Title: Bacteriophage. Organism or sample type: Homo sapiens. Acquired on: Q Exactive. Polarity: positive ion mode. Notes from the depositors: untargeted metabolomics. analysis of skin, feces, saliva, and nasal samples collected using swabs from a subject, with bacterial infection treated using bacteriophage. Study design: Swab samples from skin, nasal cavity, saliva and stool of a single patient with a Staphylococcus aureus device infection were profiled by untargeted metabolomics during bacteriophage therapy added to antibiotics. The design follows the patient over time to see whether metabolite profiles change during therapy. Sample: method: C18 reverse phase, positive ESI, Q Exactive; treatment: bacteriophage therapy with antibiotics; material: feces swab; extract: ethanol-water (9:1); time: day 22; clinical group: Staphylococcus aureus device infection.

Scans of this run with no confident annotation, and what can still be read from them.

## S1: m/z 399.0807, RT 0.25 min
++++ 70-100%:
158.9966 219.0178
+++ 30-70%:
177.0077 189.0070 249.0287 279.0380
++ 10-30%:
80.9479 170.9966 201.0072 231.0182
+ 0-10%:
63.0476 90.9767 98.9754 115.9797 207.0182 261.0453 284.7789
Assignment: Reads as metal adduct ion. Confidence 0.83.

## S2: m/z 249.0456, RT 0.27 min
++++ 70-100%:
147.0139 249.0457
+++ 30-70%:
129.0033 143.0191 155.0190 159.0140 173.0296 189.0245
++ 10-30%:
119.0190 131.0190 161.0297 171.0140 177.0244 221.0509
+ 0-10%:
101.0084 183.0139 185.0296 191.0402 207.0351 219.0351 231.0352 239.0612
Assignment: Mass differences fit CO to 221.0509, C2H4O2 to 189.0245. Formula: undetermined. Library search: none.

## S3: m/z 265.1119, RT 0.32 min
++++ 70-100%:
122.0714 [C6H8N3+]
++ 10-30%:
98.9754 144.0479 [C6H10NOS+] 158.9968 162.9917 170.9965 189.0071
+ 0-10%:
73.0288 85.0288 110.9753 116.9860 128.9859 134.9967 144.9810 145.0164 146.9967 174.9915 175.0269 177.0074 193.0023 223.0672 237.0283
Assignment: Ion formula C12H17N4OS+; adduct and structure open. Class: Diazines. This scan alone may not settle the call. Confidence 0.98.

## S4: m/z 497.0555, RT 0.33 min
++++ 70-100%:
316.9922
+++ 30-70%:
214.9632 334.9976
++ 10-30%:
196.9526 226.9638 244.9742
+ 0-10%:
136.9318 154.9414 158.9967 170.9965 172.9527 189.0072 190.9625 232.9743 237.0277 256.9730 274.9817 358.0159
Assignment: Reads as inorganic or metal-containing ion. Confidence 0.80.

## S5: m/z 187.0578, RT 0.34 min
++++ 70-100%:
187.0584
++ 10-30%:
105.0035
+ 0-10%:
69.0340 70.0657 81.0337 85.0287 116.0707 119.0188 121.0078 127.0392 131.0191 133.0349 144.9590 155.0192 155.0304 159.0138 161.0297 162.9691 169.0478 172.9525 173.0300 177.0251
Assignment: Mass differences fit H2O to 169.0478. Formula: undetermined. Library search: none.

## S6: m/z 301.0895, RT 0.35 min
++++ 70-100%:
198.9855 [C5H4NaO7+] 301.0895 [precursor]
+++ 30-70%:
216.9961 [C5H6NaO8+ loss of C6H12]
++ 10-30%:
228.9966 [C6H6NaO8+ loss of C5H12]
+ 0-10%:
85.0287 139.0500 173.0300 180.9751 210.9863 217.0167 221.0505 222.0018 240.9964 247.0049
Assignment: Ion formula probably C11H18NaO8+. This ion alone may not settle the call. Confidence 0.77.

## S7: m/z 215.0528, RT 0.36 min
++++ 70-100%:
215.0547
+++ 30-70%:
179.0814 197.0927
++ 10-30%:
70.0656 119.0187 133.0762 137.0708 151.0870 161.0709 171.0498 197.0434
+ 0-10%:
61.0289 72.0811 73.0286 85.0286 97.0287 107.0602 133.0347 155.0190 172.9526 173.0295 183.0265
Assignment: Mass differences fit H2O to 197.0434, CH4O to 183.0265. Fragments with one fitting formula: 107.0602 C6H7N2+, 85.0286 C4H5O2+, 73.0286 C3H5O2+, 61.0289 C2H5O2+. Formula: undetermined. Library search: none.

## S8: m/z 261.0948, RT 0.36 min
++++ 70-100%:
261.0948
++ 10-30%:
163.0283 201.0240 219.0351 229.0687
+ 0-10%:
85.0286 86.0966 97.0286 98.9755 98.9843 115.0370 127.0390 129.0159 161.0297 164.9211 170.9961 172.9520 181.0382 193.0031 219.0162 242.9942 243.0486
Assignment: Mass differences fit CH4O to 229.0687, C6H10O4 to 115.0370. Fragments with one fitting formula: 97.0286 C5H5O2+, 86.0966 C5H12N+, 85.0286 C4H5O2+. Possible markers: 86.0966 (leucine or isoleucine immonium). Formula: undetermined. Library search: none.

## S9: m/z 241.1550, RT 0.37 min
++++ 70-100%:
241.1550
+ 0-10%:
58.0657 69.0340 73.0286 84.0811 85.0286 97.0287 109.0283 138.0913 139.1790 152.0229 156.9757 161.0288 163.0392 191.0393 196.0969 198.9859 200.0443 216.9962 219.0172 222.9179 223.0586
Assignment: Ion formula probably C12H21N2O3+. This scan alone may not settle the call.

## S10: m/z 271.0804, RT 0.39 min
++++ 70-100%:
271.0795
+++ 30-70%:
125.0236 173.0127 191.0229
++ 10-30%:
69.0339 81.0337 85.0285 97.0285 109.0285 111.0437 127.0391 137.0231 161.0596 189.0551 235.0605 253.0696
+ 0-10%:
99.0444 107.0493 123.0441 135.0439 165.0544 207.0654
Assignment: Mass differences fit H2O to 253.0696, CH2O2 + H2O to 207.0654, C6H10O5 to 109.0285. Fragments with one fitting formula: 137.0231 C7H5O3+, 127.0391 C6H7O3+, 125.0236 C6H5O3+, 123.0441 C7H7O2+, 111.0437 C6H7O2+, 109.0285 C6H5O2+, 107.0493 C7H7O+, 99.0444 C5H7O2+, 97.0285 C5H5O2+, 85.0285 C4H5O2+, 81.0337 C5H5O+, 69.0339 C4H5O+. Formula: undetermined. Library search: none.

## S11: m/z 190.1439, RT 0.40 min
++++ 70-100%:
190.1439 [precursor]
+++ 30-70%:
103.0391 [C4H7O3+ loss of C5H13N] 131.0704 [C6H11O3+ loss of C3H9N]
++ 10-30%:
144.1020 [C7H14NO2+ loss of C2H6O]
+ 0-10%:
56.9652 60.0812 70.0655 [C4H8N+] 73.0287 [C3H5O2+] 85.0286 [C4H5O2+] 85.0650 88.0393 98.0964 101.0597 102.0914 119.0016 144.1381 158.1288 162.0551 162.1131 163.0279 173.0124
Assignment: [M]+ of C9H20NO3; best candidate, uncertain: [(2R)-4-ethoxy-2-hydroxy-4-oxobutyl]-trimethylazanium, CCOC(=O)CC(O)C[N+](C)(C)C. Confidence 0.69.
Ranked candidates for C9H20NO3 [M]+: [(2R)-4-ethoxy-2-hydroxy-4-oxobutyl]-trimethylazanium, CCOC(=O)CC(O)C[N+](C)(C)C: 0.69 | other: 0.31

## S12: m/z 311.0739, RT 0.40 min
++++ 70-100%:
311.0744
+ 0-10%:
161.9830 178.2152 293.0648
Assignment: Ion formula probably C12H16NaO8+.

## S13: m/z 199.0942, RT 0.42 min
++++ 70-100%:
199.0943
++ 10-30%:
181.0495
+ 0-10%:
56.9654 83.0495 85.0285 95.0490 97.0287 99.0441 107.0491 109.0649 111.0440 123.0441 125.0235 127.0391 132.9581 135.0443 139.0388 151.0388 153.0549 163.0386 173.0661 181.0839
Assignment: Ion formula C8H16NaO4+; adduct and structure open. This ion alone may not settle the call.

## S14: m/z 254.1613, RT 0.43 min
++++ 70-100%:
195.1130 [C10H15N2O2+ loss of CH5N3] 254.1615 [precursor]
++ 10-30%:
194.1290 [C10H16N3O+ loss of CH4N2O]
+ 0-10%:
70.0657 109.0639 121.0646 147.0438 165.0546 167.1179 [C9H15N2O+ loss of C2H5N3O] 168.0662 190.0865 208.0977 218.0826 222.0764 236.0919 237.1349 [C11H17N4O2+ loss of NH3]
Assignment: [M+H]+ of C11H19N5O2; a weak lead is Verpacamide A, NC(N)=NCCCC1NC(=O)C2CCCN2C1=O or something close to it. Class: Carboxylic acids and derivatives. Confidence 0.58.
Ranked candidates for C11H19N5O2 [M+H]+: Verpacamide A, NC(N)=NCCCC1NC(=O)C2CCCN2C1=O: 0.58 | other: 0.42

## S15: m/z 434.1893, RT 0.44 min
++++ 70-100%:
434.1891 [precursor]
++ 10-30%:
72.0811 [C4H10N+] 169.0970 [C8H13N2O2+] 201.0691 306.1296 323.1571 [C12H27N4O2S2+]
+ 0-10%:
59.0811 100.8978 103.9127 126.0088 127.0867 [C6H11N2O+] 130.0515 225.1531 257.1973 [C12H25N4O2+] 261.2677 264.8444 272.1421 [C12H22N3O2S+] 321.0698 [C10H17N4O4S2+] 383.9085
Assignment: Ion C17H32N5O4S2+, likely [M+H]+ of C17H31N5O4S2; structure open. This scan alone may not settle the call. Confidence 0.81.
